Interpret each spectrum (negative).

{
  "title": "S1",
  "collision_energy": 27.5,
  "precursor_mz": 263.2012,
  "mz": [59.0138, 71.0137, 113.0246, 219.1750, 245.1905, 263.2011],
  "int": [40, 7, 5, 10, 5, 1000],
  "annotation": ["C2H3O2-", "C3H3O2-", "", "C15H23O-", "", "C17H27O2- (precursor)"]
}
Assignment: Likely formula C17H28O2 ([M-H]-, ion C17H27O2-).

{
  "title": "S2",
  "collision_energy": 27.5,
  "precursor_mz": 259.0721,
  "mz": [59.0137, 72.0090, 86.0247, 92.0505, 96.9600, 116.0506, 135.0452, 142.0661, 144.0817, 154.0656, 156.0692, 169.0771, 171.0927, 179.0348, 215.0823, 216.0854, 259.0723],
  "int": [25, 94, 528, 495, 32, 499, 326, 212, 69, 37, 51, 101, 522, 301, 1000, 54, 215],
  "annotation": ["", "C2H2NO2-", "C3H4NO2-", "C6H6N-", "", "C8H6N-", "C8H7O2-", "C10H8N-", "C10H10N-", "", "", "C11H9N2-", "C11H11N2-", "C9H7O4-", "C12H11N2O2-", "", "C13H11N2O4- (precursor)"]
}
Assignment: [M-H]- of C13H12N2O4; best candidate, uncertain: O=C(O)C1Cc2c([nH]c3ccccc23)C(C(=O)O)N1.
Possible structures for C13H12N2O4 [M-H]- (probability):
O=C(O)C1Cc2c([nH]c3ccccc23)C(C(=O)O)N1 63%
other 37%

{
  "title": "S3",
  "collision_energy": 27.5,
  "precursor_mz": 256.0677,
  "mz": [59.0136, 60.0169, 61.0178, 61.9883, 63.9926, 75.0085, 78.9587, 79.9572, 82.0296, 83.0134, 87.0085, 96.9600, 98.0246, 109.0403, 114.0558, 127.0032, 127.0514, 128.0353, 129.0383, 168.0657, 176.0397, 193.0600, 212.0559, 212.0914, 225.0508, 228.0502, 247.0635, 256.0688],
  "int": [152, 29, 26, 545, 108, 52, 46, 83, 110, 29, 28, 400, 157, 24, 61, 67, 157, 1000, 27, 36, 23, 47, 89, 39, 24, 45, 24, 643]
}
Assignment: By mass alone: 127.0514 C5H7N2O2-, 75.0085 C2H3O3-, 59.0136 C2H3O2-. Candidate ion formulas, none certain: C8H18NO4S2- 0.12. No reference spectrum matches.

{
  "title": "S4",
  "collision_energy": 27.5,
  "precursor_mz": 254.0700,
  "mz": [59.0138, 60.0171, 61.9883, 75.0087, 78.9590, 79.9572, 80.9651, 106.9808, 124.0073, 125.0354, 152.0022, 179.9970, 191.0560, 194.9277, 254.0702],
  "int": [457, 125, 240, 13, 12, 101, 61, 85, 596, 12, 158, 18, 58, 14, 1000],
  "annotation": ["C2H3O2-", "", "", "", "", "", "HO3S-", "C2H3O3S-", "C2H6NO3S-", "", "C3H6NO4S-", "", "C7H11O6-", "", "C8H16NO6S- (precursor)"]
}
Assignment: Best ion formula, uncertain: C8H16NO6S-.

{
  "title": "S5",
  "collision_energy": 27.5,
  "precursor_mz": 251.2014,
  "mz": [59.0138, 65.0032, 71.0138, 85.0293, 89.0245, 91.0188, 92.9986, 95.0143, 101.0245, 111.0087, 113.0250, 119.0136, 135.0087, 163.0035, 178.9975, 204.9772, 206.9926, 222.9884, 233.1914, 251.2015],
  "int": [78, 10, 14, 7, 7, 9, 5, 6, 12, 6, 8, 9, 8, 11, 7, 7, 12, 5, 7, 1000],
  "annotation": ["C2H3O2-", "C4HO-", "C3H3O2-", "C4H5O2-", "", "", "", "C5H3O2-", "", "", "", "", "", "", "", "", "", "", "C16H25O-", "C16H27O2- (precursor)"]
}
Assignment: Tentatively the lipid FA 16:2 (C16H28O2, [M-H]-).

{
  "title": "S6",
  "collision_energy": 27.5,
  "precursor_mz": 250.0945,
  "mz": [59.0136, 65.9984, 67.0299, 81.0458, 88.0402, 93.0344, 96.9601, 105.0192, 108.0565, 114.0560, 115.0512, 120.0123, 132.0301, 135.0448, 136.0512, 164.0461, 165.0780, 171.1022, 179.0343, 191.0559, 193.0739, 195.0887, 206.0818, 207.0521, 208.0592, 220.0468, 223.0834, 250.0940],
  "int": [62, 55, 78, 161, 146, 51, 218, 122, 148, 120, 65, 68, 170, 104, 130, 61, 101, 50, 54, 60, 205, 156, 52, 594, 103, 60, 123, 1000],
  "annotation": ["C2H3O2-", "C3NO-", "C3H3N2-", "C4H5N2-", "C3H6NO2-", "C6H5O-", "", "", "C5H6N3-", "C5H8NO2-", "C4H7N2O2-", "", "", "", "C6H6N3O-", "C7H6N3O2-", "C7H9N4O-", "", "", "", "C8H9N4O2-", "C8H11N4O2-", "", "C8H7N4O3-", "", "", "C9H11N4O3-", "C10H12N5O3- (precursor)"]
}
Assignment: Likely formula C10H13N5O3 ([M-H]-, ion C10H12N5O3-).

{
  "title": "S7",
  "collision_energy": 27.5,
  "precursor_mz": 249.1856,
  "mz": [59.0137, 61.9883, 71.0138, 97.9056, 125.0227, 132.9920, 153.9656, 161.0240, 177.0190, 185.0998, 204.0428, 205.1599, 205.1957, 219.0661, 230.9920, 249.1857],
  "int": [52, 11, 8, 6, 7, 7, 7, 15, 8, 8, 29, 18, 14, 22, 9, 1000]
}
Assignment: Composition C16H25O2-; not identified further.

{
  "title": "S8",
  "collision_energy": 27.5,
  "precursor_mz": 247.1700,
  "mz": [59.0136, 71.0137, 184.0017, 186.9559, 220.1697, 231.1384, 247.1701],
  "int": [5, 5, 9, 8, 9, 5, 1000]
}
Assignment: Best ion formula, uncertain: C16H23O2-.

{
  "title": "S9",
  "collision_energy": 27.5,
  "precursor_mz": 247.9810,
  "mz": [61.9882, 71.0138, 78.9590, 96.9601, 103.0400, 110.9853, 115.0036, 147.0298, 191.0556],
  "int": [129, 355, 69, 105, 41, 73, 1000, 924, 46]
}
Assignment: No formula scored well. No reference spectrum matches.

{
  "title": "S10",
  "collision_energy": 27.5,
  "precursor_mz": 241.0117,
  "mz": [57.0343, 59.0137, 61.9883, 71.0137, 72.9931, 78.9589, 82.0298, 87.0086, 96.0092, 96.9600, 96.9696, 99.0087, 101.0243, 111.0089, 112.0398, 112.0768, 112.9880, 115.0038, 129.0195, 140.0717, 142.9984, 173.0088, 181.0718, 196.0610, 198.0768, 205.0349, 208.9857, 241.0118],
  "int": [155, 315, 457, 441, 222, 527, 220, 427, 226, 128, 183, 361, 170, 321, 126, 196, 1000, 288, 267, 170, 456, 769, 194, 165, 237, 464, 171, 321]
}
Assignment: Neutral losses: CH4O to 208.9857, HCl to 205.0349, C6H10O5 to 78.9589. By mass alone: 142.9984 C5H3O5-, 129.0195 C5H5O4-, 115.0038 C4H3O4-, 111.0089 C5H3O3-, 101.0243 C4H5O3-, 99.0087 C4H3O3-, 96.0092 C4H2NO2-, 87.0086 C3H3O3-, 82.0298 C4H4NO-, 72.9931 C2HO3-, 71.0137 C3H3O2-, 59.0137 C2H3O2-, 57.0343 C3H5O-. No formula scored well. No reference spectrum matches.

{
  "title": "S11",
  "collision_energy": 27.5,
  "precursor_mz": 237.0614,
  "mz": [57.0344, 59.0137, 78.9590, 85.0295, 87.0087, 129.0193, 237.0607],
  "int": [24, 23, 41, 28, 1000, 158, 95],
  "annotation": ["", "", "", "", "C3H3O3-", "C5H5O4-", "C8H13O8- (precursor)"]
}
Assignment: [M-H]- of C8H14O8; best candidate, uncertain: O=C(O)C(=O)CC(O)C(O)C(O)C(O)CO.
Possible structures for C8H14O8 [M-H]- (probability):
O=C(O)C(=O)CC(O)C(O)C(O)C(O)CO 52%
3-Deoxy-manno-oct-2-ulosonic acid, O=C(O)C1(O)CC(O)C(O)C(C(O)CO)O1 26%
other 22%

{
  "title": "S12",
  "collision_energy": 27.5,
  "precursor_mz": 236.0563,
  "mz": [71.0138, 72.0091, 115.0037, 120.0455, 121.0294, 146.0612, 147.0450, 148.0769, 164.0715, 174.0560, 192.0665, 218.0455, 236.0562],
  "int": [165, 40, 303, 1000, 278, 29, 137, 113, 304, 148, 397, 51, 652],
  "annotation": ["C3H3O2-", "C2H2NO2-", "C4H3O4-", "C7H6NO-", "C7H5O2-", "", "C9H7O2-", "C9H10NO-", "C9H10NO2-", "C10H8NO2-", "C10H10NO3-", "C11H8NO4-", "C11H10NO5- (precursor)"]
}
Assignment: Likely Benzoyl-aspartic acid, O=C(O)CC(NC(=O)c1ccccc1)C(=O)O (C11H11NO5, [M-H]-).
Possible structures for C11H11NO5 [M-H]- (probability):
Benzoyl-aspartic acid, O=C(O)CC(NC(=O)c1ccccc1)C(=O)O 74%
other 26%

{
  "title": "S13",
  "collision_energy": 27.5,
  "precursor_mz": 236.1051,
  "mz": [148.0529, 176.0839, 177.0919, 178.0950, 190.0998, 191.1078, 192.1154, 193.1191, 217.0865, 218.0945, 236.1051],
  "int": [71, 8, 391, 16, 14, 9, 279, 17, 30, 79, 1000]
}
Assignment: Neutral losses: H2O to 218.0945, CO2 to 192.1154. No formula scored well. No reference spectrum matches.

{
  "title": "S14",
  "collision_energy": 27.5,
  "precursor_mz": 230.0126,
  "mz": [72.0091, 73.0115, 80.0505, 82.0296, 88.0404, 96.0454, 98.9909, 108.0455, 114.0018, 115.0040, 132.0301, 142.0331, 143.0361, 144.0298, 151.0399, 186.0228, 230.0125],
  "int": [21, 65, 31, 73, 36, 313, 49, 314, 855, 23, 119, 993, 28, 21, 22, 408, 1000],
  "annotation": ["", "C3H5S-", "", "C4H4NO-", "", "C5H6NO-", "C4H3OS-", "C6H6NO-", "C4H4NOS-", "", "C4H6NO4-", "C6H8NOS-", "", "", "", "C7H8NO3S-", "C8H8NO5S- (precursor)"]
}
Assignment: [M-H]- of C8H9NO5S; best candidate, uncertain: O=C(O)C1CSC2(C(=O)O)CCC(=O)N12.
Possible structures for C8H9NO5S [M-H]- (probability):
O=C(O)C1CSC2(C(=O)O)CCC(=O)N12 54%
other 46%

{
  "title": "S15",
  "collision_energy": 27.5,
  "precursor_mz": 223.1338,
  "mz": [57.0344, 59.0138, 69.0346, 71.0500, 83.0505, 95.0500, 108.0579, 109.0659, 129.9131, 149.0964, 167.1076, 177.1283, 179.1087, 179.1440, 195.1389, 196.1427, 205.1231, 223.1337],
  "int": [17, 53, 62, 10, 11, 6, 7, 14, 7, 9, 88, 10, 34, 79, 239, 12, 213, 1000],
  "annotation": ["C3H5O-", "C2H3O2-", "C4H5O-", "C4H7O-", "C5H7O-", "", "", "C7H9O-", "", "", "C10H15O2-", "C12H17O-", "C11H15O2-", "C12H19O-", "C12H19O2-", "", "C13H17O2-", "C13H19O3- (precursor)"]
}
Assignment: Tentatively the lipid FA 13:3;O (C13H20O3, [M-H]-).

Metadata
Study organism: Coffea arabica
MS platform: Q Exactive
Data set: Reference metabolome of Coffea arabica, several tissues, redundant spectra removed
